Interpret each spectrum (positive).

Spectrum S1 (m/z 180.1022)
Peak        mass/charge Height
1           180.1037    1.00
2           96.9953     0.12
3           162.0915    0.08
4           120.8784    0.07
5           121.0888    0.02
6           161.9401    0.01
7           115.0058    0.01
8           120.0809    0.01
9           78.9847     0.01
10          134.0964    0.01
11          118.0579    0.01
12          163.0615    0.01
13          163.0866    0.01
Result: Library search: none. No confident formula. Losses from the precursor: H2O to 162.0915. By mass alone: 134.0964 C9H12N+, 120.0809 C8H10N+. It comes off at 0.7 min.

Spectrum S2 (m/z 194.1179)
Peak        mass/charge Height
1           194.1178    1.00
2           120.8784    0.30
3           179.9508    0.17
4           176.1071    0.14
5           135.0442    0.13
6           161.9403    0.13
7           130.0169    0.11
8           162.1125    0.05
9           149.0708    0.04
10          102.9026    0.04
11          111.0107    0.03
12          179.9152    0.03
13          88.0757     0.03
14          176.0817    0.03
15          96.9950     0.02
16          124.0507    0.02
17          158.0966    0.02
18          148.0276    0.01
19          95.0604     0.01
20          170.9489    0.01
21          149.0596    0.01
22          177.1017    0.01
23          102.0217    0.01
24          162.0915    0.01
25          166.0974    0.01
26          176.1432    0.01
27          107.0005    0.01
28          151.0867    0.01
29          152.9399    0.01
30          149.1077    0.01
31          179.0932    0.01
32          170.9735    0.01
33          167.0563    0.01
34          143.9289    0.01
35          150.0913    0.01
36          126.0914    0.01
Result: Tentative composition C11H16NO2+. It comes off at 0.7 min.

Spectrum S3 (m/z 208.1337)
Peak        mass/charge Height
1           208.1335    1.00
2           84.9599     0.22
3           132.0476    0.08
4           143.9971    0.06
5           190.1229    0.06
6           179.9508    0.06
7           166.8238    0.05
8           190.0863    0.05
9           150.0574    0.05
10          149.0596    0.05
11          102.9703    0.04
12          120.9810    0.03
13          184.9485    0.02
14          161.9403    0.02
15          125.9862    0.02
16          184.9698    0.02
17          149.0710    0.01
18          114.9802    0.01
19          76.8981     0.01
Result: The ion is C12H18NO2+. A better scan would help confirm this. It comes off at 0.7 min.

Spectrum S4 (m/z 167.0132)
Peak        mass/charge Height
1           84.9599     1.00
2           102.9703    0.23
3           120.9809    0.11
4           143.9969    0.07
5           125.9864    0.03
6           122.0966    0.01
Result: Reads as inorganic or metal-containing ion. It comes off at 0.7 min.

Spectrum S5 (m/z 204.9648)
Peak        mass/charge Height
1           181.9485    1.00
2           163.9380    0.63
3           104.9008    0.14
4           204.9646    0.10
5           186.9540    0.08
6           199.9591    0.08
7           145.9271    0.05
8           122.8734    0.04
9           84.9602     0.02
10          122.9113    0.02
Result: Reads as inorganic or metal-containing ion. It comes off at 0.7 min.

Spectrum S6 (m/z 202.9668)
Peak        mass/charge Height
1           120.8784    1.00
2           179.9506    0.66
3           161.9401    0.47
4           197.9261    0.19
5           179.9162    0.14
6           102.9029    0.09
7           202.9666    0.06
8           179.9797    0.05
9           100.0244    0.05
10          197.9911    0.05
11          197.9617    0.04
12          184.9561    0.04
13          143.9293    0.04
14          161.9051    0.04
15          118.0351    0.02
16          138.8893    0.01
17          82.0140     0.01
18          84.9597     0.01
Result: Reads as inorganic or metal-containing ion. It comes off at 0.7 min.

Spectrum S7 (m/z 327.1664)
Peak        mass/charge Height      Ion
1           309.1554    1.00        C14H21N4O4+
2           327.1666    0.85        C14H23N4O5+ (precursor)
3           122.0713    0.56        C6H8N3+
4           123.0791    0.26        C6H9N3+•
5           279.1445    0.03
6           148.0861    0.02
7           81.0448     0.02
8           110.0604    0.02
9           241.7958    0.02
10          287.3271    0.02
11          116.0424    0.01
Result: Tentative composition C14H23N4O5+. It comes off at 0.9 min.

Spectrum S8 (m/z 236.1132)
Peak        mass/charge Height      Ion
1           159.0653    1.00        C7H11O4+
2           178.0894    0.52
3           219.1128    0.24
4           120.0475    0.12
5           191.1178    0.11
6           218.1180    0.08
7           160.0784    0.07
8           218.1371    0.03
9           138.0583    0.02
10          191.0822    0.02
11          174.0909    0.02
12          186.1121    0.02
13          190.1234    0.02
14          219.0774    0.02
15          137.0484    0.02
16          151.0859    0.02
17          176.1071    0.02
18          218.0995    0.02
19          112.0757    0.01
20          117.0547    0.01
21          82.0654     0.01
22          122.0601    0.01
23          200.1264    0.01
24          108.0808    0.01
Result: Likely triacetin, CC(=O)OCC(COC(C)=O)OC(C)=O (C9H14O6, [M+NH4]+). A better scan would help confirm this. It comes off at 0.9 min.
Candidates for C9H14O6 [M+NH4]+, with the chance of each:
triacetin, CC(=O)OCC(COC(C)=O)OC(C)=O, p=0.76
1,1-diacetyloxypropan-2-yl acetate, CC(=O)OC(C)C(OC(C)=O)OC(C)=O, p=0.04
something else, p=0.20

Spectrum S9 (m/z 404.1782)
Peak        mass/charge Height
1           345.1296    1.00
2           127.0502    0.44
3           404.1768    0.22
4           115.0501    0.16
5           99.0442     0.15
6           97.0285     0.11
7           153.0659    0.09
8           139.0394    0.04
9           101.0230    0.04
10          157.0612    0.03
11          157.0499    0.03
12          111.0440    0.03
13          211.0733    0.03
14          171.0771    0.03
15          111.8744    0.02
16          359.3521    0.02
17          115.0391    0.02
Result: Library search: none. No confident formula. By mass alone: 153.0659 C7H9N2O2+, 127.0502 C5H7N2O2+, 115.0501 C4H7N2O2+, 99.0442 C5H7O2+, 97.0285 C5H5O2+. It comes off at 1.0 min.

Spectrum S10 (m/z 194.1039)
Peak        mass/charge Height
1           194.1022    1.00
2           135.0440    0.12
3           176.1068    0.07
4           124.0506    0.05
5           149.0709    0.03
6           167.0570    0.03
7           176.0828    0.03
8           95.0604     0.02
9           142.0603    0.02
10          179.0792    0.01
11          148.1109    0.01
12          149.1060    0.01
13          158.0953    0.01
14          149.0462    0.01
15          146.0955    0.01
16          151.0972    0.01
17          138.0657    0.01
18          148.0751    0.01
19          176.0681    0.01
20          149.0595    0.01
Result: Ion C8H12N5O+, likely [M+H]+ of C8H11N5O; structure open. It comes off at 1.1 min.

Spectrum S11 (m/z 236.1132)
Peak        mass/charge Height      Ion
1           159.0654    1.00        C7H11O4+
2           218.1174    0.24
3           177.0661    0.11
4           219.1123    0.07
5           191.0808    0.07
6           190.1215    0.03
7           176.1061    0.03
8           218.1535    0.03
9           191.1166    0.03
10          174.1265    0.03
11          117.0543    0.02
12          178.0864    0.02
13          192.1006    0.02
14          200.1068    0.02
15          219.0752    0.02
16          162.0912    0.02
17          193.0972    0.02
18          172.1113    0.02
19          86.0598     0.01
20          164.1064    0.01
21          84.0807     0.01
22          96.0441     0.01
23          100.0884    0.01
24          208.9101    0.01
Result: Likely triacetin, CC(=O)OCC(COC(C)=O)OC(C)=O (C9H14O6, [M+NH4]+). A better scan would help confirm this. It comes off at 1.9 min.
Candidates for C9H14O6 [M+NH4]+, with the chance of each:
triacetin, CC(=O)OCC(COC(C)=O)OC(C)=O, p=0.84
something else, p=0.16

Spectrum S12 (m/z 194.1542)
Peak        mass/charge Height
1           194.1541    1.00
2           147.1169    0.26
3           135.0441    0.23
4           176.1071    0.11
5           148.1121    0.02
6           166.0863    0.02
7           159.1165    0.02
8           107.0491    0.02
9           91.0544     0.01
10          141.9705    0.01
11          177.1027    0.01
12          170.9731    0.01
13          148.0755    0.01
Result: Tentative composition C12H20NO+. It comes off at 2.0 min.

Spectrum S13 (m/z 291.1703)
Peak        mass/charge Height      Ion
1           273.1597    1.00        C16H21N2O2+
2           291.1710    0.71        C16H23N2O3+ (precursor)
3           202.1236    0.04
4           255.1494    0.03
5           209.1358    0.03
6           274.1437    0.02
Result: Tentatively Procaterol, CCC(NC(C)C)C(O)c1ccc(O)c2nc(O)ccc12 or a related isomer (C16H22N2O3, [M+H]+). It comes off at 2.0 min.
Candidates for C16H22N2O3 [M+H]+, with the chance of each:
Procaterol, CCC(NC(C)C)C(O)c1ccc(O)c2nc(O)ccc12, p=0.39
CC1CC23NC4CCN2C(=O)CCC32C(CC(=O)C42)C1O (in silico), p=0.03
something else, p=0.58

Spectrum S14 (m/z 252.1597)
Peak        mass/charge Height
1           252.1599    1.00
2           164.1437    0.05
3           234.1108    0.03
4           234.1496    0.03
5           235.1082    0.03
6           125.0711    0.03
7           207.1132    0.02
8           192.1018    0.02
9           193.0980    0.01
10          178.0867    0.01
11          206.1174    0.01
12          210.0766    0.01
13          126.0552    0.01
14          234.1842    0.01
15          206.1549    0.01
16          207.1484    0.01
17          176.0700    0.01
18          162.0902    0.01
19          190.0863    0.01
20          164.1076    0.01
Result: Tentative composition C14H22NO3+. It comes off at 2.1 min.

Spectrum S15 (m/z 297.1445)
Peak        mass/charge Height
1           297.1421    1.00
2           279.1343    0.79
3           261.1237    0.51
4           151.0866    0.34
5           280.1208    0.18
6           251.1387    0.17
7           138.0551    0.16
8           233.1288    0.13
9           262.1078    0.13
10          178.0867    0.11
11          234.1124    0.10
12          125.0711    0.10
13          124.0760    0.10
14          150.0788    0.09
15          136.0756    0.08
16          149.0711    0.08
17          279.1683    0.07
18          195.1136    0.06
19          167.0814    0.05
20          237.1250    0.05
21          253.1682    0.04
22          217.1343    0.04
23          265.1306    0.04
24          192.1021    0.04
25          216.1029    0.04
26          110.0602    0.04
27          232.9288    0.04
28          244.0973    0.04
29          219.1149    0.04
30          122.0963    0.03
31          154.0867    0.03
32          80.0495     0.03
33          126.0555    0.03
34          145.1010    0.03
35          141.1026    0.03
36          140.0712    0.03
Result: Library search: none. Candidate ion formulas, none certain: C14H21N2O5+ (score 0.97, explains 85%). If right, neutral C14H20N2O5, [M+H]+. Under C14H21N2O5+: assigned ions: 279.1343 C14H19N2O4+, 262.1078 C14H16NO4+, 261.1237 C14H17N2O3+, 251.1387 C13H19N2O3+, 244.0973 C14H14NO3+, 234.1124 C13H16NO3+, 233.1288 C13H17N2O2+, 217.1343 C13H17N2O+, 216.1029 C13H14NO2+, 195.1136 C10H15N2O2+, 192.1021 C11H14NO2+, 178.0867 C10H12NO2+, 167.0814 C8H11N2O2+, 154.0867 C8H12NO2+, 151.0866 C8H11N2O+, 149.0711 C8H9N2O+, 138.0551 C7H8NO2+, 136.0756 C8H10NO+, 125.0711 C6H9N2O+, 124.0760 C7H10NO+, 122.0963 C8H12N+, 110.0602 C6H8NO+, 80.0495 C5H6N+. Losses from the precursor: H2O to 279.1343, 2 H2O to 261.1237, CH2O2 to 251.1387, C6H10O4 to 151.0866. It comes off at 2.3 min.

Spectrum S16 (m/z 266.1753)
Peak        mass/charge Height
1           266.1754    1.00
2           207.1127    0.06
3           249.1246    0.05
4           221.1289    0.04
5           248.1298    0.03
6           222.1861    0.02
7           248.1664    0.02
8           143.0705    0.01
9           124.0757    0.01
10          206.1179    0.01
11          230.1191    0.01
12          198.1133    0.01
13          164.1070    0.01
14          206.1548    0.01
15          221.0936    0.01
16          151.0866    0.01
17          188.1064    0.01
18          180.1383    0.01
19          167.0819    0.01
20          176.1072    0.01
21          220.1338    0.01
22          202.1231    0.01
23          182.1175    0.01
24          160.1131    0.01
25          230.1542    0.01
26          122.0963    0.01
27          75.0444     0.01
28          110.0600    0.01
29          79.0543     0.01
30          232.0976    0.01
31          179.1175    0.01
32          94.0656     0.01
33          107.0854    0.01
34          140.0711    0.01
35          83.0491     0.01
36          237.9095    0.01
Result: The ion is C15H24NO3+. It comes off at 2.3 min.

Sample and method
Source given for the study: environmental samples
Acquired on: Q Exactive
Preparation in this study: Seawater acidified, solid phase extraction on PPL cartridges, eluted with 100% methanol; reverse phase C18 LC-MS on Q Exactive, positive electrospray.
Run details: extract: solid phase extraction (PPL), methanol; method: C18 reverse phase, Q Exactive, positive ESI; material: dissolved organic matter from seawater (PPL extract)
Project: Lab ETNP 2017 and 2018
MassIVE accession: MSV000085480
